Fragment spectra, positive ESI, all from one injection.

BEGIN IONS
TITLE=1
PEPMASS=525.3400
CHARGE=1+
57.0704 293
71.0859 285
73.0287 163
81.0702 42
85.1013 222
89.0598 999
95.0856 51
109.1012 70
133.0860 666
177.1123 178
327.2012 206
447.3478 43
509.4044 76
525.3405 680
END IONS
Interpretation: Fragments with one fitting formula: 109.1012 C8H13+, 95.0856 C7H11+, 89.0598 C4H9O2+, 85.1013 C6H13+, 73.0287 C3H5O2+, 71.0859 C5H11+, 57.0704 C4H9+. Often a marker: 89.0598 (polyethylene glycol unit); isomers are possible. Formula candidates: C29H49O8+ (score 0.23, explains 94%); C27H50NaO8+ (score 0.10, explains 91%). RT = 331 s

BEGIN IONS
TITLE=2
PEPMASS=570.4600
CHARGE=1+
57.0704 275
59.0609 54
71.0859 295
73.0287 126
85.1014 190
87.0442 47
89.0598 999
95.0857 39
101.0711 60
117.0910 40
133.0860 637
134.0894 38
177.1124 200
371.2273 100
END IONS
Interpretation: [M+NH4]+ of C29H60O9; a weak lead is CCCCCCCCCCCCCOCCOCCOCCOCCOCCOCCOCCOCCO or something close to it. Likely class: Organooxygen compounds. RT = 331 s.
Ranked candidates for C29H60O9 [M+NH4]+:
  CCCCCCCCCCCCCOCCOCCOCCOCCOCCOCCOCCOCCO: 41%
  CC(C)CCCCCCCCCCOCCOCCOCCOCCOCCOCCOCCOCCO: 10%
  none of these: 49%
Peaks:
  371.2273 = C16H35O9+
  177.1124 = C8H17O4+
  133.0860 = C6H13O3+
  117.0910 = C6H13O2+
  89.0598 = C4H9O2+
  87.0442 = C4H7O2+
  85.1014 = C6H13+
  73.0287 = C3H5O2+
  71.0859 = C5H11+
  57.0704 = C4H9+

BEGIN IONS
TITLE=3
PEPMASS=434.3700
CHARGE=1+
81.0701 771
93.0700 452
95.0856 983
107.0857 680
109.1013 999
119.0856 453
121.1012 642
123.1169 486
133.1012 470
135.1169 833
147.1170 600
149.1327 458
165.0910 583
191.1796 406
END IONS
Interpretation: Ion formula probably C28H49O3+. What was isolated is the M+1 isotope of that ion. RT = 332 s

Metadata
Species: Rattus norvegicus
MS platform: Q Exactive
This injection: material: feces
Dataset: ONR RatStudy
